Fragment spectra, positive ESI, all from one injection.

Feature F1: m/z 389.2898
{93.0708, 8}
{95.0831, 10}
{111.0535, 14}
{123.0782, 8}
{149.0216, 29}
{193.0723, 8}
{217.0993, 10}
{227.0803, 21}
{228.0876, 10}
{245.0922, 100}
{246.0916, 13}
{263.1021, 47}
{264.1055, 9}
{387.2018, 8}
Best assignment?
No confident match or formula. It comes off at 3.8 min.

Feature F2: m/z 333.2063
{105.0693, 59} "C8H9+"
{119.0856, 68} "C9H11+"
{131.0853, 77} "C10H11+"
{145.1005, 100} "C11H13+"
{147.1165, 65} "C11H15+"
{157.1008, 61} "C12H13+"
{159.1161, 100} "C12H15+"
{169.0997, 56} "C13H13+"
{171.1161, 85} "C13H15+"
{187.1481, 68} "C14H19+"
{227.1796, 61}
{241.1950, 62} "C18H25+ loss of C2H4O4"
{269.1903, 88}
{287.2000, 59} "C19H27O2+ loss of CH2O2"
Annotation?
Likely formula C20H28O4 ([M+H]+, ion C20H29O4+). It comes off at 3.8 min.

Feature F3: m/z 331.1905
{119.0854, 35} "C9H11+"
{121.0644, 25} "C8H9O+"
{123.0799, 14}
{135.0789, 14} "C9H11O+"
{157.1011, 14} "C12H13+"
{171.1160, 15} "C13H15+"
{197.1324, 14} "C15H17+"
{223.1484, 14}
{227.1435, 16}
{241.1589, 38}
{267.1745, 23}
{285.1845, 100} "C19H25O2+ loss of CH2O2"
{286.1901, 18}
{331.1895, 13} "precursor"
Which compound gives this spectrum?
Likely formula C20H26O4 ([M+H]+, ion C20H27O4+). It comes off at 3.9 min.

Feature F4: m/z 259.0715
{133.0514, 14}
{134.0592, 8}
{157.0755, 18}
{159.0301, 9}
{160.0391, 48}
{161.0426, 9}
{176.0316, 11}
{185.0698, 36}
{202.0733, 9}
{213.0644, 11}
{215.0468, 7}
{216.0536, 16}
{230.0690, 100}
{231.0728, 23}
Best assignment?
Likely formula C13H10N2O4 ([M+H]+, ion C13H11N2O4+). It comes off at 3.9 min.

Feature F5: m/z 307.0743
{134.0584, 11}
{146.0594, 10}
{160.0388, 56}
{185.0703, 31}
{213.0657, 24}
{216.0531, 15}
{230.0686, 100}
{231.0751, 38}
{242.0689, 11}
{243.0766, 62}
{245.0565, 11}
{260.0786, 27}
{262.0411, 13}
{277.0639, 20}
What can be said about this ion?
Unassigned. It comes off at 3.9 min.

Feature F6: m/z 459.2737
{123.1154, 12} "C9H15+"
{147.0798, 100} "C10H11O+"
{148.0845, 11}
{159.1160, 11} "C12H15+"
{173.0954, 12} "C12H13O+"
{255.1237, 13}
{281.1522, 14} "C19H21O2+"
{283.1700, 12}
{299.1642, 65} "C19H23O3+"
{300.1658, 20}
{301.1824, 14}
{311.1972, 11}
{329.2115, 11}
{383.2167, 11}
Identity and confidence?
Tentative composition C27H39O6+. It comes off at 3.9 min.

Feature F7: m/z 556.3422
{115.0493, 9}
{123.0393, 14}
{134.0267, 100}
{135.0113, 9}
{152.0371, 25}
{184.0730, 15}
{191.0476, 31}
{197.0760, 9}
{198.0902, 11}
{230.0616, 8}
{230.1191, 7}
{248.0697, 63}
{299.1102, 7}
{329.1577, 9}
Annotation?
Small ions: 115.0493 C4H7N2O2+. It comes off at 4.0 min.

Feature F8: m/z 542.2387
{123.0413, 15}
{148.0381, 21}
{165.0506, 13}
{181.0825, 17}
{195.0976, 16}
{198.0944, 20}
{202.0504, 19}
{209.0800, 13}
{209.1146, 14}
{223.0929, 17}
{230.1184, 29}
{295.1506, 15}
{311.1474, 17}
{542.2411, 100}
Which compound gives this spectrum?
Not annotated. It comes off at 4.0 min.

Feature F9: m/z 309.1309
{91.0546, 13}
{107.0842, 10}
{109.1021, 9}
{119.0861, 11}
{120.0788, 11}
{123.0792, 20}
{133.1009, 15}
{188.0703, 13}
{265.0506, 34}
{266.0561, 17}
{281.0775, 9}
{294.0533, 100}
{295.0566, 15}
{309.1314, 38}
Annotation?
Small ions: 133.1009 C10H13+. It comes off at 4.2 min.

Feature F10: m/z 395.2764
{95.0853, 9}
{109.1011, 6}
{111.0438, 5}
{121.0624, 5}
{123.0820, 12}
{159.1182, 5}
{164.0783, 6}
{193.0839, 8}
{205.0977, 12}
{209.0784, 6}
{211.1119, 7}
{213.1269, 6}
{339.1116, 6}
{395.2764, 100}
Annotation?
Ion formula C21H40NaO5+; adduct and structure open. Another ion of the same compound would help confirm this. It comes off at 4.2 min.

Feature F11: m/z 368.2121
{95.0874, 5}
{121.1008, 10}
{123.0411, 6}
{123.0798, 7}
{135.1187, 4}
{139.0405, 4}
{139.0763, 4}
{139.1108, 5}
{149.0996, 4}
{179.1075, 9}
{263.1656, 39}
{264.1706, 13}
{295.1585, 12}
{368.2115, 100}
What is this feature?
Small ions: 121.1008 C9H13+. It comes off at 4.3 min.

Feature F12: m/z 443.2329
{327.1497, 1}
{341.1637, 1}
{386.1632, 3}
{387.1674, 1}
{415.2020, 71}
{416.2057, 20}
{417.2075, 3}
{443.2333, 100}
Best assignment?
Candidate ion formulas, none certain: C26H36O4P+ (63% of fragment height). The first would be C26H35O4P as [M+H]+. It comes off at 4.4 min.

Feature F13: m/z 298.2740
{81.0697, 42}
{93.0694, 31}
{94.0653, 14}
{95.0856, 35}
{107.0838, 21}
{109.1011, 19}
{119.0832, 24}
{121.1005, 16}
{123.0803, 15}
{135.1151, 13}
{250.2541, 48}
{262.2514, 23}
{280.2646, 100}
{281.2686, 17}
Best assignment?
Tentative composition C18H36NO2+. Another ion of the same compound would help confirm this. It comes off at 4.4 min.

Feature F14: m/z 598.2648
{106.0286, 4} "C6H4NO+"
{148.0388, 23} "C8H6NO2+"
{185.1314, 4} "C14H17+"
{190.0490, 3} "C10H8NO3+"
{202.0489, 22} "C11H8NO3+"
{239.1421, 8} "C17H19O+"
{265.1225, 13}
{283.1329, 9} "C18H19O3+"
{318.1124, 7} "C20H16NO3+"
{325.1455, 3} "C23H19NO+•"
{344.1260, 3} "C22H18NO3+"
{386.1769, 10}
{404.1870, 5}
{598.2653, 100} "precursor"
Annotation?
[M+H]+ of C32H39NO10; a weak lead is Pyripyropene C, CCC(=O)OC1CC2C(C)(COC(C)=O)C(OC(C)=O)CCC2(C)C2C(O)c3c(cc(-c4cccnc4)oc3=O)OC12C or something close to it. It comes off at 4.5 min.
Possible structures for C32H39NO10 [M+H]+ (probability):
  Pyripyropene B, CCC(=O)OCC1(C)C(OC(C)=O)CCC2(C)C1CC(OC(C)=O)C1(C)Oc3cc(-c4cccnc4)oc(=O)c3C(O)C21, p=14%
  Pyripyropene D, CCC(=O)OC1CCC2(C)C(CC(OC(C)=O)C3(C)Oc4cc(-c5cccnc5)oc(=O)c4C(O)C23)C1(C)COC(C)=O, p=11%
  Pyripyropene C, CCC(=O)OC1CC2C(C)(COC(C)=O)C(OC(C)=O)CCC2(C)C2C(O)c3c(cc(-c4cccnc4)oc3=O)OC12C, p=9%
  other, p=66%

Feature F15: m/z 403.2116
{83.0498, 11}
{95.0473, 12}
{99.0440, 11} "C5H7O2+"
{113.0585, 12} "C6H9O2+"
{123.0795, 29}
{137.0952, 19} "C9H13O+"
{139.0384, 100} "C7H7O3+"
{167.0686, 15} "C9H11O3+"
{179.0699, 15} "C10H11O3+"
{191.0711, 18}
{221.0800, 14} "C12H13O4+"
{283.1343, 13}
{301.1406, 43}
{403.2101, 27} "precursor"
What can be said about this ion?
Likely Citreoviridin, COc1cc(=O)oc(C=CC=CC=CC(C)=CC2(C)OC(C)C(C)(O)C2O)c1C or a close isomer (C23H30O6, [M+H]+). It comes off at 4.5 min.
Possible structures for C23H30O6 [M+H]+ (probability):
  Citreoviridin, COc1cc(=O)oc(C=CC=CC=CC(C)=CC2(C)OC(C)C(C)(O)C2O)c1C, p=26%
  Citreoviridin 1b, COc1cc(C=CC=CC=CC(C)=CC2(C)OC(C)C(C)(O)C2O)oc(=O)c1C, p=9%
  COc1cc(=O)oc(C2(C)OC2C(C)=CC(C)=CC2(C)OC(C)C3(C)OC23)c1C, p=7%
  other, p=58%

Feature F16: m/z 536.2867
{120.0432, 12} "C7H6NO+"
{120.0806, 70} "C8H10N+"
{146.0593, 33} "C9H8NO+"
{163.0868, 16} "C9H11N2O+"
{171.1492, 28} "C9H19N2O+"
{174.0547, 63} "C10H8NO2+"
{199.1420, 21}
{219.1487, 100} "C13H19N2O+"
{220.1513, 13}
{247.1444, 63}
{290.1509, 24}
{310.1544, 14} "C18H20N3O2+"
{338.1486, 12} "C19H20N3O3+"
{437.2174, 17} "C24H29N4O4+ loss of C5H9NO"
Which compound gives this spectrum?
Likely formula C29H37N5O5 ([M+H]+, ion C29H38N5O5+). It comes off at 4.5 min.

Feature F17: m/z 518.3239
{97.0648, 15} "C6H9O+"
{107.0841, 10}
{109.1010, 13} "C8H13+"
{113.0602, 11}
{121.1010, 11} "C9H13+"
{123.0405, 13}
{123.0817, 17}
{137.0961, 12} "C9H13O+"
{139.0739, 10} "C8H11O2+"
{181.0840, 12}
{184.0724, 100} "C5H15NO4P+"
{237.1089, 11}
{261.2199, 11} "C18H29O+"
{516.3618, 12}
Annotation?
A weak lead: LPC 18:3, C26H48NO7P, [M+H]+. It comes off at 4.6 min.

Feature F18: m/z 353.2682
{79.0531, 31} "C6H7+"
{81.0694, 49} "C6H9+"
{93.0698, 51} "C7H9+"
{95.0844, 50} "C7H11+"
{107.0850, 65} "C8H11+"
{109.1012, 41} "C8H13+"
{119.0853, 40} "C9H11+"
{121.1009, 71} "C9H13+"
{135.1171, 43} "C10H15+"
{147.1163, 29} "C11H15+"
{149.1326, 46} "C11H17+"
{173.1310, 31} "C13H17+"
{261.2216, 100}
{262.2267, 29}
What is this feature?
Ion formula C21H37O4+; adduct and structure open. It comes off at 4.6 min.

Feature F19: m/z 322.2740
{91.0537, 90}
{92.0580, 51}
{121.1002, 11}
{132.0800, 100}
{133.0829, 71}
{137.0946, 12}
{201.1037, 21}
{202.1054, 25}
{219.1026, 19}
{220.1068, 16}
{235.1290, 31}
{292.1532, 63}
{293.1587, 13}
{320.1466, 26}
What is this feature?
Ion formula C20H36NO2+; adduct and structure open. Some main peaks are unassigned, so the spectrum may be mixed. It comes off at 4.7 min.

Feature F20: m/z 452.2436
{106.0280, 2}
{122.0598, 3}
{135.1162, 4} "C10H15+"
{148.0390, 25} "C8H6NO2+"
{149.0421, 2}
{190.0497, 2}
{191.1792, 7} "C14H23+"
{202.0497, 82} "C11H8NO3+"
{203.0530, 10}
{271.1693, 3}
{282.2790, 8}
{313.2742, 10}
{392.2206, 2}
{452.2437, 100} "precursor"
Identity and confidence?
[M+H]+ of C27H33NO5; best candidate, uncertain: GERI-BP001, CC(=O)OC1CCC2(C)C3Cc4c(cc(-c5cccnc5)oc4=O)OC3(C)CCC2C1(C)C. It comes off at 4.9 min.
Possible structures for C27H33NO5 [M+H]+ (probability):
  GERI-BP001, CC(=O)OC1CCC2(C)C3Cc4c(cc(-c5cccnc5)oc4=O)OC3(C)CCC2C1(C)C, p=64%
  COC(=O)C1CCC2(C)C3Cc4c(cc(-c5cccnc5)oc4=O)OC3(C)CCC2C1(C)C, p=4%
  other, p=32%

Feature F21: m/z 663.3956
{85.0288, 15} "C4H5O2+"
{91.0388, 12} "C3H7O3+"
{93.0690, 14} "C7H9+"
{97.0285, 37} "C5H5O2+"
{97.0639, 14} "C6H9O+"
{123.0412, 21}
{123.0788, 25}
{127.0385, 25} "C6H7O3+"
{145.0483, 20} "C6H9O4+"
{265.2536, 29}
{339.2893, 100} "C21H39O3+"
{340.2956, 26}
{661.2297, 18}
{663.3965, 15} "precursor"
Which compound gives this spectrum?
Tentative composition C33H59O13+. It comes off at 5.0 min.

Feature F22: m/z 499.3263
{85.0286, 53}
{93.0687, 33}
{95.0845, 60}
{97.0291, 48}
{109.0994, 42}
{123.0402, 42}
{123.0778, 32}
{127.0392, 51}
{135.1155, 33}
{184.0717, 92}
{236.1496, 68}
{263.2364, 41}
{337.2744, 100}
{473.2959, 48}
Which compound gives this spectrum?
Small ions: 95.0845 C7H11+, 85.0286 C4H5O2+. It comes off at 5.1 min.

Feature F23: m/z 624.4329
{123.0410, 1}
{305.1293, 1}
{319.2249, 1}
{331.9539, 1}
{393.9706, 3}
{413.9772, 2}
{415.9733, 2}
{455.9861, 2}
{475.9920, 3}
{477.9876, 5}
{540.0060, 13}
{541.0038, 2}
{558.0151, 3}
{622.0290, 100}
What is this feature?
Ion formula C32H58N5O7+; adduct and structure open. This scan alone may not settle the call. Some main peaks are unassigned, so the spectrum may be mixed. It comes off at 5.1 min.

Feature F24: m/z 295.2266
{81.0336, 70} "C5H5O+"
{81.0699, 49} "C6H9+"
{91.0537, 33} "C7H7+"
{93.0687, 33} "C7H9+"
{95.0487, 43} "C6H7O+"
{95.0850, 33} "C7H11+"
{105.0693, 54} "C8H9+"
{107.0848, 34} "C8H11+"
{109.0995, 33}
{133.1005, 63} "C10H13+"
{151.1106, 100} "C10H15O+"
{161.1322, 32} "C12H17+"
{165.1274, 61} "C11H17O+"
{277.2169, 38}
Identity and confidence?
A weak lead: FA 18:3;O, C18H30O3, [M+H]+. It comes off at 5.2 min.

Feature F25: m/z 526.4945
{97.0648, 6} "C6H9O+"
{123.0412, 9}
{123.0796, 7}
{170.1533, 12} "C10H20NO+"
{184.0722, 7}
{184.1693, 81} "C11H22NO+"
{185.1704, 10}
{200.1646, 13} "C11H22NO2+"
{223.0954, 5}
{237.1122, 6}
{323.1454, 5}
{326.3068, 6}
{523.3052, 6}
{526.4941, 100} "precursor"
Which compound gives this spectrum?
Tentative composition C31H64N3O3+. This scan alone may not settle the call. It comes off at 5.2 min.

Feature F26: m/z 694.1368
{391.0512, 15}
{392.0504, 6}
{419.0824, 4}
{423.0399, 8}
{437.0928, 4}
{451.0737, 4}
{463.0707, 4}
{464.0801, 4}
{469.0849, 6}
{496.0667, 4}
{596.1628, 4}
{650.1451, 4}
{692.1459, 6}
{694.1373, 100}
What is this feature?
Precursor loses CO2 to 650.1451. Candidate ion formulas, none certain: C29H32N3O13S2+ (90% of fragment height). It comes off at 5.3 min.

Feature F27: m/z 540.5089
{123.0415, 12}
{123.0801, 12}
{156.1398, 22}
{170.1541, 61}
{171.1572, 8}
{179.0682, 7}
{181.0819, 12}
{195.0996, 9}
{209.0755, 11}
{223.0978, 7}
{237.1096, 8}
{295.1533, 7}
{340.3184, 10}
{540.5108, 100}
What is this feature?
Unassigned. It comes off at 5.4 min.

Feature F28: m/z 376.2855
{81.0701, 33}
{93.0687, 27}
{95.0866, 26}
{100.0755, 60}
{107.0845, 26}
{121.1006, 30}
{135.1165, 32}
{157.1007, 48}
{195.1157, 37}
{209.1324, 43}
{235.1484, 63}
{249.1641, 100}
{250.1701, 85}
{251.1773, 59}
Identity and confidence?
Small ions: 157.1007 C12H13+, 135.1165 C10H15+, 121.1006 C9H13+, 107.0845 C8H11+, 100.0755 C5H10NO+, 81.0701 C6H9+. It comes off at 5.4 min.

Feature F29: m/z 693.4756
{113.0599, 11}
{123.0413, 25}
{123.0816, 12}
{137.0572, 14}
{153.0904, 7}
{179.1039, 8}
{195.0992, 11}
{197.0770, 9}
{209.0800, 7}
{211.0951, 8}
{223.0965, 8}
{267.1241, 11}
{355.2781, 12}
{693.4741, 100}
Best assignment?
Small ions: 113.0599 C6H9O2+. It comes off at 5.6 min.

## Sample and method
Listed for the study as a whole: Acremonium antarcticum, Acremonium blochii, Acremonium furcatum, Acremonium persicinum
Mass spectrometer: impact HD
Preparation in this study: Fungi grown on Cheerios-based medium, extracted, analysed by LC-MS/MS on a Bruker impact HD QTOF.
Sample: medium: Cheerios-based medium; method: LC-MS/MS, Bruker impact HD
Study: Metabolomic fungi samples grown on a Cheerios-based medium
